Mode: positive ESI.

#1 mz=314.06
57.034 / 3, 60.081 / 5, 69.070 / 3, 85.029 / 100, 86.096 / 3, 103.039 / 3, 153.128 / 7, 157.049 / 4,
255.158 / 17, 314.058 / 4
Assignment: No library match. No formula scored well. By mass alone: 85.029 C4H5O2+. Often a marker: 85.029 (the acylcarnitine marker); isomers are possible. Retention 4.4 min.

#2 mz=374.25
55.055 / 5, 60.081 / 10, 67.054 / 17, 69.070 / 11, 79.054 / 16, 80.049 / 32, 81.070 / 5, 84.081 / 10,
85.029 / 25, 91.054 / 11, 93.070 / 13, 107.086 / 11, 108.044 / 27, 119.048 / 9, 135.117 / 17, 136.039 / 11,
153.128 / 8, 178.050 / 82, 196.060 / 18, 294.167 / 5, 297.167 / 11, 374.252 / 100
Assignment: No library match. No formula scored well. By mass alone: 153.128 C10H17O+, 135.117 C10H15+, 108.044 C6H6NO+, 107.086 C8H11+, 93.070 C7H9+, 91.054 C7H7+, 85.029 C4H5O2+, 84.081 C5H10N+, 81.070 C6H9+, 80.049 C5H6N+, 79.054 C6H7+, 69.070 C5H9+, 67.054 C5H7+, 60.081 C3H10N+, 55.055 C4H7+. Often a marker: 85.029 (the acylcarnitine marker); isomers are possible. Retention 4.4 min.

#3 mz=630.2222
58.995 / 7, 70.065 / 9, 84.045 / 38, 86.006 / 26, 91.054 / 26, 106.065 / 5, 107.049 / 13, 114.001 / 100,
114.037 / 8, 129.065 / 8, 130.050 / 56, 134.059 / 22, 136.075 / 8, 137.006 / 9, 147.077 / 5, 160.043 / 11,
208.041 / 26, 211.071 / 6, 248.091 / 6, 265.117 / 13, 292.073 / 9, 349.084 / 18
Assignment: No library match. No formula scored well. By mass alone: 136.075 C8H10NO+, 130.050 C5H8NO3+, 129.065 C5H9N2O2+, 107.049 C7H7O+, 91.054 C7H7+, 84.045 C4H6NO+, 70.065 C4H8N+. Often a marker: 91.054 (benzyl or tropylium), 84.045 (glutamate or glutamine fragment); isomers are possible. Retention 4.5 min.

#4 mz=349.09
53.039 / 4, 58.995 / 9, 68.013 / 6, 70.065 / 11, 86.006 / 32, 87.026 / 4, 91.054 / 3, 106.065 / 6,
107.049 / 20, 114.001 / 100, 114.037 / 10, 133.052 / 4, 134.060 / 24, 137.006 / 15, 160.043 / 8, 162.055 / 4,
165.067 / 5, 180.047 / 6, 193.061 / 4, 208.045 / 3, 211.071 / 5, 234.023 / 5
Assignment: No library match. No formula scored well. By mass alone: 134.060 C8H8NO+, 107.049 C7H7O+, 106.065 C7H8N+, 70.065 C4H8N+, 68.013 C3H2NO+. Retention 4.5 min.

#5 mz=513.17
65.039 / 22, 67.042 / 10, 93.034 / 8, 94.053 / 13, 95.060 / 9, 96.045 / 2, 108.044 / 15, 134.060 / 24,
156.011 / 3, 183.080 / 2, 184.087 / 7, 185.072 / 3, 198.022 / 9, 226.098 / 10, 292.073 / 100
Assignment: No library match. No formula scored well. By mass alone: 134.060 C8H8NO+, 108.044 C6H6NO+, 95.060 C5H7N2+, 93.034 C6H5O+, 65.039 C5H5+. Retention 4.5 min.

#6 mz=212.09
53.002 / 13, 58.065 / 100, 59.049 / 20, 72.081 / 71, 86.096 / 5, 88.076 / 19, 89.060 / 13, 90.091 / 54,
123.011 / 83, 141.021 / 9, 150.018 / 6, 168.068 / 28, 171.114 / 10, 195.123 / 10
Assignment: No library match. No formula scored well. By mass alone: 90.091 C4H12NO+, 89.060 C4H9O2+, 88.076 C4H10NO+, 86.096 C5H12N+, 72.081 C4H10N+, 59.049 C3H7O+, 58.065 C3H8N+. Retention 4.5 min.

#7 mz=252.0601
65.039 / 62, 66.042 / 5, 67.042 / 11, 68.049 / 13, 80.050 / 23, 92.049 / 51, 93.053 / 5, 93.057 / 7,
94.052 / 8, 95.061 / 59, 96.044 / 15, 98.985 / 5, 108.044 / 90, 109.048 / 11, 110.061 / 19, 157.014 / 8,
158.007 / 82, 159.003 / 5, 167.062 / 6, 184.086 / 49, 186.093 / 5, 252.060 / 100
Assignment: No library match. No formula scored well. By mass alone: 96.044 C5H6NO+, 95.061 C5H7N2+, 92.049 C6H6N+, 80.050 C5H6N+, 68.049 C4H6N+, 65.039 C5H5+. Retention 4.5 min.

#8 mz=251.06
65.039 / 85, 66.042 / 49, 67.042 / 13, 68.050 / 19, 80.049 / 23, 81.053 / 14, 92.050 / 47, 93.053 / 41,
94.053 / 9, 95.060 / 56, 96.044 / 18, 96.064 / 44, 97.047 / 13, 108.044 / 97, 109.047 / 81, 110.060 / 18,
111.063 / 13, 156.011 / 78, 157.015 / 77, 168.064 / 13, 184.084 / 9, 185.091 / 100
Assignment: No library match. No formula scored well. By mass alone: 110.060 C6H8NO+, 108.044 C6H6NO+, 96.044 C5H6NO+, 95.060 C5H7N2+, 92.050 C6H6N+, 80.049 C5H6N+, 68.050 C4H6N+, 65.039 C5H5+. Retention 4.5 min.

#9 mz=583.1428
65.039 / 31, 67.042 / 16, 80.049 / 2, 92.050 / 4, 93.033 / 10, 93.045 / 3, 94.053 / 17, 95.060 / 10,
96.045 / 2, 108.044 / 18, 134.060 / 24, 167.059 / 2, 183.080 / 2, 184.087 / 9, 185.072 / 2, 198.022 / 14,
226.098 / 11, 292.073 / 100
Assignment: Possibly a dimer of the ion at 292.073. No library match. No formula scored well. By mass alone: 134.060 C8H8NO+, 108.044 C6H6NO+, 95.060 C5H7N2+, 93.033 C6H5O+, 65.039 C5H5+. Retention 4.5 min.

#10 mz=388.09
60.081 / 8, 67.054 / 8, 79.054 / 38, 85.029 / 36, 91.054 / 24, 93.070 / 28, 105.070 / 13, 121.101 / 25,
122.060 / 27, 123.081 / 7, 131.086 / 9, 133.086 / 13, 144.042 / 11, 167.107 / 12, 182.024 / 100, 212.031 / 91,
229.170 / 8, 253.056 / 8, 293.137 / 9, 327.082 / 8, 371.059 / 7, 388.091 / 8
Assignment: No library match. No formula scored well. By mass alone: 167.107 C10H15O2+, 133.086 C6H13O3+, 123.081 C8H11O+, 122.060 C7H8NO+, 121.101 C9H13+, 105.070 C8H9+, 93.070 C7H9+, 91.054 C7H7+, 85.029 C4H5O2+, 79.054 C6H7+, 67.054 C5H7+, 60.081 C3H10N+. Often a marker: 91.054 (benzyl or tropylium), 85.029 (the acylcarnitine marker); isomers are possible. Retention 4.6 min.

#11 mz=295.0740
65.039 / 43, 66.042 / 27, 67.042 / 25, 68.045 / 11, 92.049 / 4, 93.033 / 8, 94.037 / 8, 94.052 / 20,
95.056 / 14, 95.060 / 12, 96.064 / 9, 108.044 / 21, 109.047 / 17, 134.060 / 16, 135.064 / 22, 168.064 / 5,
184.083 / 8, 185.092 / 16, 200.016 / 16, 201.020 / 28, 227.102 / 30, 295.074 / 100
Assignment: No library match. No formula scored well. By mass alone: 108.044 C6H6NO+, 95.060 C5H7N2+, 93.033 C6H5O+, 65.039 C5H5+. Retention 4.6 min.

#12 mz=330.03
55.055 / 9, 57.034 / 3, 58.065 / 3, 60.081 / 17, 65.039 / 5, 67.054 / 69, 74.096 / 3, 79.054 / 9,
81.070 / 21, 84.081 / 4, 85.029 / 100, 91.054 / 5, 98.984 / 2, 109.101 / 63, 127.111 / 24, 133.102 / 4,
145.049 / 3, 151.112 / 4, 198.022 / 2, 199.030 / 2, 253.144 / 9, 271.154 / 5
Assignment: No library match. No formula scored well. By mass alone: 127.111 C8H15O+, 109.101 C8H13+, 91.054 C7H7+, 85.029 C4H5O2+, 81.070 C6H9+, 79.054 C6H7+, 67.054 C5H7+, 60.081 C3H10N+, 55.055 C4H7+. Often a marker: 85.029 (the acylcarnitine marker); isomers are possible. Retention 4.6 min.

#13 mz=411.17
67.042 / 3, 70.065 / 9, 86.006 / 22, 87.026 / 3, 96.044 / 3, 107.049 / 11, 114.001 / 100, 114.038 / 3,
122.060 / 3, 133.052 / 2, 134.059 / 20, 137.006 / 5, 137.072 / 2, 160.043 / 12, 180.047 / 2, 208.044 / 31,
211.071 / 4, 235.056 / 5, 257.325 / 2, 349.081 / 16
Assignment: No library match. No formula scored well. By mass alone: 107.049 C7H7O+, 70.065 C4H8N+. Retention 4.7 min.

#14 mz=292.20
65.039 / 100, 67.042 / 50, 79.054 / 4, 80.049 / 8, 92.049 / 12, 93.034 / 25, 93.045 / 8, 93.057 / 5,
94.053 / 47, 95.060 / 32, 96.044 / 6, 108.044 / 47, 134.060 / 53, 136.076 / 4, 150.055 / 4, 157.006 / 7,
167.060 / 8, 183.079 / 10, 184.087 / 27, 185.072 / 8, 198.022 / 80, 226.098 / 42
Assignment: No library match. No formula scored well. By mass alone: 134.060 C8H8NO+, 108.044 C6H6NO+, 96.044 C5H6NO+, 95.060 C5H7N2+, 93.045 C5H5N2+, 92.049 C6H6N+, 80.049 C5H6N+, 65.039 C5H5+. Retention 4.7 min.

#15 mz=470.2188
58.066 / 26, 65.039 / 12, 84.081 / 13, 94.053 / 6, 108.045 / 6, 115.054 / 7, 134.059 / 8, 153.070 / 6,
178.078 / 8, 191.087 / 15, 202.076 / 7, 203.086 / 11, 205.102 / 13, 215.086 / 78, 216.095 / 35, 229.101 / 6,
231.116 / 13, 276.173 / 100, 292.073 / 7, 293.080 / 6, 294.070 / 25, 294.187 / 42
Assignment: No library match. No formula scored well. By mass alone: 153.070 C12H9+, 115.054 C9H7+, 108.045 C6H6NO+, 84.081 C5H10N+, 65.039 C5H5+. Retention 4.7 min.

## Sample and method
Source: Homo sapiens
MS platform: Q Exactive
Material: urine
Smoking: NonSmoker
Clinical group: resistant hypertension patients
Extract: chloroform/methanol/water (1:3:1)
Method: pHILIC, Q Exactive, positive mode MS/MS
Data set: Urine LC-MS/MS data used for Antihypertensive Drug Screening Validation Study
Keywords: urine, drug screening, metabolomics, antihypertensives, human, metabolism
